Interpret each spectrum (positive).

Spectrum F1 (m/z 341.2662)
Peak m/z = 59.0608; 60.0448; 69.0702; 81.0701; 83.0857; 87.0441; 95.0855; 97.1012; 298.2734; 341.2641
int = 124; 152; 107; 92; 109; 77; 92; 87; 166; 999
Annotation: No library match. Formula: undetermined. Fragments with one fitting formula: 97.1012 C7H13+, 95.0855 C7H11+, 87.0441 C4H7O2+, 83.0857 C6H11+, 81.0701 C6H9+, 69.0702 C5H9+, 60.0448 C2H6NO+, 59.0608 C2H7N2+. It comes off at 298 s.

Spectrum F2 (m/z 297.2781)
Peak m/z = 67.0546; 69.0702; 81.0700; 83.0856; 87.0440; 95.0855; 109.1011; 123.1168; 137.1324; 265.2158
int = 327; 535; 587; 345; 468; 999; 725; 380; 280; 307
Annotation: Ion C19H37O2+, likely [M+H]+ of C19H36O2; structure open. It comes off at 306 s.
Assigned peaks: 137.1324 C10H17+; 123.1168 C9H15+; 109.1011 C8H13+; 95.0855 C7H11+; 87.0440 C4H7O2+; 83.0856 C6H11+; 81.0700 C6H9+; 69.0702 C5H9+; 67.0546 C5H7+

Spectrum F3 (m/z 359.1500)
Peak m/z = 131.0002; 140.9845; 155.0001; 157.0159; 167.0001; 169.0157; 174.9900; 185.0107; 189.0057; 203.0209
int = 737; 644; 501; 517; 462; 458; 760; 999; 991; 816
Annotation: Reads as metal adduct ion. It comes off at 306 s.

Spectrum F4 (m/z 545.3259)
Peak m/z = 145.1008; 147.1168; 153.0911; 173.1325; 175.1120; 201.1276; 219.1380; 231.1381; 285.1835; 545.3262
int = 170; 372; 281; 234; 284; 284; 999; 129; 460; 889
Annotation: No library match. Formula: undetermined. Fragments with one fitting formula: 173.1325 C13H17+, 147.1168 C11H15+, 145.1008 C11H13+. It comes off at 310 s.

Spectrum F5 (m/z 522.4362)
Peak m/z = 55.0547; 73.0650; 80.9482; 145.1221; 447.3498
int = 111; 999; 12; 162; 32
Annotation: Ion formula probably C28H60NO7+. This ion alone may not settle the call. It comes off at 310 s.
Assigned peaks: 145.1221 C8H17O2+; 73.0650 C4H9O+; 55.0547 C4H7+

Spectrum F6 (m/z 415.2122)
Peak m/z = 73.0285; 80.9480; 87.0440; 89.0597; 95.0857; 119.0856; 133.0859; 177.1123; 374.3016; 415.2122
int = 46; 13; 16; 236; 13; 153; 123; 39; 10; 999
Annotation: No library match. Tentative formulas, best first: C24H31O6+ 0.37. Fragments with one fitting formula: 133.0859 C6H13O3+, 119.0856 C9H11+, 95.0857 C7H11+, 89.0597 C4H9O2+, 87.0440 C4H7O2+, 73.0285 C3H5O2+. It comes off at 312 s.

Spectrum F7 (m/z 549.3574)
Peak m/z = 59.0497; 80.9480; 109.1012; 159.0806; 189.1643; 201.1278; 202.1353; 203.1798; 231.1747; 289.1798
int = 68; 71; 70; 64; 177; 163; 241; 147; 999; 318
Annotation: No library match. Formula: undetermined. Fragments with one fitting formula: 109.1012 C8H13+, 59.0497 C3H7O+. It comes off at 319 s.

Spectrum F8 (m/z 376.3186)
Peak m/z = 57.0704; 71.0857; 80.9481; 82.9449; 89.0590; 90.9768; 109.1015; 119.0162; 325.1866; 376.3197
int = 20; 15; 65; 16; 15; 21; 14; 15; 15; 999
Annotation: Ion formula C22H43NNaO2+; adduct and structure open. This ion alone may not settle the call. It comes off at 327 s.

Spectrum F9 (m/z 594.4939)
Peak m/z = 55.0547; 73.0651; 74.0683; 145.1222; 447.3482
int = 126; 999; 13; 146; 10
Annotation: Ion formula probably C32H68NO8+. It comes off at 333 s.
Possible structures for C32H64O8 [M+NH4]+ (probability): 1,6,11,16,21,26,31,36-octaoxacyclotetracontane, C1CCOCCCCOCCCCOCCCCOCCCCOCCCCOCCCCOCCCCOC1 (32%); none of these (68%)
Assigned peaks: 145.1222 C8H17O2+; 73.0651 C4H9O+; 55.0547 C4H7+

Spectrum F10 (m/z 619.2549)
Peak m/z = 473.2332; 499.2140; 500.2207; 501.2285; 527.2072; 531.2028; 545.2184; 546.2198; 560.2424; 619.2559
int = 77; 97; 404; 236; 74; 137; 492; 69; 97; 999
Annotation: Ion C36H35N4O6+, likely [M+H]+ of C36H34N4O6; structure open. Likely class: Tetrapyrroles and derivatives. It comes off at 336 s.
Assigned peaks: 619.2559 precursor; 545.2184 C33H29N4O4+ (C3H6O2 lost); 531.2028 C32H27N4O4+ (C4H8O2 lost); 527.2072 C33H27N4O3+ (C3H8O3 lost); 499.2140 C32H27N4O2+

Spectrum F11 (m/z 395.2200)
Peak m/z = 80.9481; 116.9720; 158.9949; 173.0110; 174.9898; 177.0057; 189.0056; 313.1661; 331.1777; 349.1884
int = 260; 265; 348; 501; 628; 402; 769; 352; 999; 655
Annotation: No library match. Formula: undetermined. It comes off at 338 s.

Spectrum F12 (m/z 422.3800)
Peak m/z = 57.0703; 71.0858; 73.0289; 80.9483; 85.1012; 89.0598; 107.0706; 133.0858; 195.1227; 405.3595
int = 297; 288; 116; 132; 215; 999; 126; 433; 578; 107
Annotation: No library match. Formula: undetermined. Fragments with one fitting formula: 133.0858 C6H13O3+, 107.0706 C4H11O3+, 89.0598 C4H9O2+, 85.1012 C6H13+, 73.0289 C3H5O2+, 71.0858 C5H11+, 57.0703 C4H9+. It comes off at 341 s.

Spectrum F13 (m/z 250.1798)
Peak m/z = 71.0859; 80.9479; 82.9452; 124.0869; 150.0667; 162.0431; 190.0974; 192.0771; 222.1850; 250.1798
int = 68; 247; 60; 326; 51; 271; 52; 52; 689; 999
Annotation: Ion C15H24NO2+, likely [M+H]+ of C15H23NO2; structure open. It comes off at 344 s.

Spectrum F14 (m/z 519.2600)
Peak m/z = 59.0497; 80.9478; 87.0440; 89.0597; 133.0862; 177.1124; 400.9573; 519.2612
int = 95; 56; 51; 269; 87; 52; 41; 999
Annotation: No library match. Tentative formulas, best first: C28H39O9+ 0.20. Fragments with one fitting formula: 133.0862 C6H13O3+, 89.0597 C4H9O2+, 87.0440 C4H7O2+, 59.0497 C3H7O+. It comes off at 356 s.

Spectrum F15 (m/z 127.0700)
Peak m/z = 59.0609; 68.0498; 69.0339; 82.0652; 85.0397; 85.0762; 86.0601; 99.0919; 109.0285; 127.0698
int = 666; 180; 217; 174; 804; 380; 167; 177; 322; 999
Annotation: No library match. Formula: undetermined. It comes off at 360 s.

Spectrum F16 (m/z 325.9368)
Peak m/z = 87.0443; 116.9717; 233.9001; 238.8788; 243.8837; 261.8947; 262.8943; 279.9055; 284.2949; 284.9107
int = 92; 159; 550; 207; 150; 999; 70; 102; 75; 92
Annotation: Reads as inorganic or metal-containing ion. It comes off at 368 s.

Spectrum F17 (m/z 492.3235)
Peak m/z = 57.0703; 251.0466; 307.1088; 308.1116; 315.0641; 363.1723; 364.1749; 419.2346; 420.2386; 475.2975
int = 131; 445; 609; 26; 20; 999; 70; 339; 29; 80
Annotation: Tentatively bis(2,4-ditert-butylphenyl) hydrogen phosphate, CC(C)(C)c1ccc(OP(=O)(O)Oc2ccc(C(C)(C)C)cc2C(C)(C)C)c(C(C)(C)C)c1 (C28H43O4P, [M+NH4]+). Likely class: Organic phosphoric acids and derivatives. It comes off at 371 s.
Possible structures for C28H43O4P [M+NH4]+ (probability): bis(2,4-ditert-butylphenyl) hydrogen phosphate, CC(C)(C)c1ccc(OP(=O)(O)Oc2ccc(C(C)(C)C)cc2C(C)(C)C)c(C(C)(C)C)c1 (64%); bis(2,6-ditert-butylphenyl) hydrogen phosphate, CC(C)(C)c1cccc(C(C)(C)C)c1OP(=O)(O)Oc1c(C(C)(C)C)cccc1C(C)(C)C (4%); bis(3,5-ditert-butylphenyl) hydrogen phosphate, CC(C)(C)c1cc(OP(=O)(O)Oc2cc(C(C)(C)C)cc(C(C)(C)C)c2)cc(C(C)(C)C)c1 (3%); none of these (29%)
Assigned peaks: 475.2975 C28H44O4P+ (NH3 lost); 419.2346 C24H36O4P+ (C4H11N lost); 363.1723 C20H28O4P+; 307.1088 C16H20O4P+; 251.0466 C12H12O4P+; 57.0703 C4H9+

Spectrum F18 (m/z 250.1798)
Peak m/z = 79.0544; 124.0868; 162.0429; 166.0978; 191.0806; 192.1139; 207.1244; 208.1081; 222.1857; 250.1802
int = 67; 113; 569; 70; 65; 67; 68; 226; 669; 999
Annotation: Ion C15H24NO2+, likely [M+H]+ of C15H23NO2; structure open. It comes off at 371 s.

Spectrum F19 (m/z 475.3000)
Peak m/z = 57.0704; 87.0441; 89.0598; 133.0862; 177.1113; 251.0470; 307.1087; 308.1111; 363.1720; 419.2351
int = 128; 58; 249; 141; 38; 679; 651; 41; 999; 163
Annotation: Ion C28H44O4P+, likely [M+H]+ of C28H43O4P; structure open. Likely class: Organic phosphoric acids and derivatives. It comes off at 379 s.
Possible structures for C28H43O4P [M+H]+ (probability): bis(2,4-ditert-butylphenyl) hydrogen phosphate, CC(C)(C)c1ccc(OP(=O)(O)Oc2ccc(C(C)(C)C)cc2C(C)(C)C)c(C(C)(C)C)c1 (30%); bis(2,6-ditert-butylphenyl) hydrogen phosphate, CC(C)(C)c1cccc(C(C)(C)C)c1OP(=O)(O)Oc1c(C(C)(C)C)cccc1C(C)(C)C (7%); CC(C)(C)CC(C)(C)c1ccc(OP(=O)(O)Oc2ccc(C(C)(C)CC(C)(C)C)cc2)cc1 (4%); bis(3,5-ditert-butylphenyl) hydrogen phosphate, CC(C)(C)c1cc(OP(=O)(O)Oc2cc(C(C)(C)C)cc(C(C)(C)C)c2)cc(C(C)(C)C)c1 (3%); none of these (56%)
Assigned peaks: 419.2351 C24H36O4P+ (C4H8 lost); 363.1720 C20H28O4P+; 307.1087 C16H20O4P+; 251.0470 C12H12O4P+; 57.0704 C4H9+

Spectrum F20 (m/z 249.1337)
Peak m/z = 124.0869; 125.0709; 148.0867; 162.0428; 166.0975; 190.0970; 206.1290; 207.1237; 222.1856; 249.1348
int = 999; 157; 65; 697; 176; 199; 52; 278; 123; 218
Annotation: Ion formula probably C12H17N4O2+. This ion alone may not settle the call. It comes off at 400 s.
Assigned peaks: 249.1348 precursor; 207.1237 C10H15N4O+ (C2H2O lost); 206.1290 C11H16N3O+ (HNCO lost); 190.0970 C10H12N3O+ (C2H5NO lost); 166.0975 C8H12N3O+ (C4H5NO lost); 162.0428 C8H6N2O2+•; 148.0867 C8H10N3+; 125.0709 C6H9N2O+; 124.0869 C6H10N3+

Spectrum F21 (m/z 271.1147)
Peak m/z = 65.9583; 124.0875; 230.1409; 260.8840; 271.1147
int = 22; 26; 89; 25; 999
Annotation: Reads as inorganic or metal-containing ion. A better scan would help confirm this. It comes off at 403 s.

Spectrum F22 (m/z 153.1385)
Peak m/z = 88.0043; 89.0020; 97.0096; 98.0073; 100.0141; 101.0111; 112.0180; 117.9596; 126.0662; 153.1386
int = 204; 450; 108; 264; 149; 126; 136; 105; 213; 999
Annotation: Ion formula probably C9H17N2+. A better scan would help confirm this. Some main peaks are unassigned, so the spectrum may be mixed. It comes off at 405 s.

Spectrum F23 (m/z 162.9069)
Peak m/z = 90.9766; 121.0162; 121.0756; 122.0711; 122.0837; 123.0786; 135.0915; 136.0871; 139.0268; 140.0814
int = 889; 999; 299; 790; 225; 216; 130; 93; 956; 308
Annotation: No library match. Formula: undetermined. It comes off at 417 s.

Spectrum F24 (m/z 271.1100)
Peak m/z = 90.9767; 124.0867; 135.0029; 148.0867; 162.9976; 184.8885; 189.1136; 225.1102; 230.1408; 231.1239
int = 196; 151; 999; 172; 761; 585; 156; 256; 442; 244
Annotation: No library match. Formula: undetermined. It comes off at 425 s.

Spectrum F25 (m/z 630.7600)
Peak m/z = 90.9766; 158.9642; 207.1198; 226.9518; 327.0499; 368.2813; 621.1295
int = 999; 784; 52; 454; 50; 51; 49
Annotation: Reads as inorganic or metal-containing ion. It comes off at 431 s.

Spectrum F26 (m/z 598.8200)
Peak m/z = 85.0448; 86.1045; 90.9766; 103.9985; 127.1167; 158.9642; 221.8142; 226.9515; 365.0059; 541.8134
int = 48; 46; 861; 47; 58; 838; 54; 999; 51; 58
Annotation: Reads as inorganic or metal-containing ion. It comes off at 434 s.

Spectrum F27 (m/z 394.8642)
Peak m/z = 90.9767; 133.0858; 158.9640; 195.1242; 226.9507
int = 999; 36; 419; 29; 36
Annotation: Reads as inorganic or metal-containing ion. It comes off at 438 s.

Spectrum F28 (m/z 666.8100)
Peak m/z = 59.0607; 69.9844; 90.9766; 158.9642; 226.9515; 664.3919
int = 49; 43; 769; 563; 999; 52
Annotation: Reads as inorganic or metal-containing ion. It comes off at 446 s.

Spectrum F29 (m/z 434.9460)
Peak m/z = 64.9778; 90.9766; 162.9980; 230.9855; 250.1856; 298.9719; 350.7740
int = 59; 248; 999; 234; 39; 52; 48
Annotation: Reads as inorganic or metal-containing ion. It comes off at 447 s.

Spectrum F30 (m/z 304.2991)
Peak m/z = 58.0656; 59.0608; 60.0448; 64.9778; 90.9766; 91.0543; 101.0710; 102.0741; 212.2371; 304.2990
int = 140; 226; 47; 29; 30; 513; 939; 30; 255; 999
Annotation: Ion formula C21H38N+; adduct and structure open. It comes off at 450 s.

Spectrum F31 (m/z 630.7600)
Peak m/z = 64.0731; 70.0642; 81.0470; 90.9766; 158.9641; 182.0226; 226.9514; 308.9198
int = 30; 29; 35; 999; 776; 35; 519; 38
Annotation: Reads as inorganic or metal-containing ion. It comes off at 474 s.

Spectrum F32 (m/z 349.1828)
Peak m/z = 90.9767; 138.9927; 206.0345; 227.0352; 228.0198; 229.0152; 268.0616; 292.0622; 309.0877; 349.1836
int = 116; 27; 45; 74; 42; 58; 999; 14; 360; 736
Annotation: Ion formula probably C14H30NaO8+. This ion alone may not settle the call. Some main peaks are unassigned, so the spectrum may be mixed. It comes off at 492 s.

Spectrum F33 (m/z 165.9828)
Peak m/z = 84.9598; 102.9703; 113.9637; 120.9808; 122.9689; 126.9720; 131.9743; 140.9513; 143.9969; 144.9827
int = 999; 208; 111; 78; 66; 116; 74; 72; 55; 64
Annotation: Reads as inorganic or metal-containing ion. It comes off at 503 s.

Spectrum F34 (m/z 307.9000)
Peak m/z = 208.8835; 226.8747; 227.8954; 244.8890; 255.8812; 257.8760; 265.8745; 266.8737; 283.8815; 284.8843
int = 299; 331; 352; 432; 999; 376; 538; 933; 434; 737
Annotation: Reads as inorganic or metal-containing ion. It comes off at 504 s.

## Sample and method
Source given for the study: environmental samples
Instrument: Q Exactive
Preparation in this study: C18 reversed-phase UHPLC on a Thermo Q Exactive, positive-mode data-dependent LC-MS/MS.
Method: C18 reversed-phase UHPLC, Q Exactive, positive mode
Dataset: EMP 500 Metabolomics
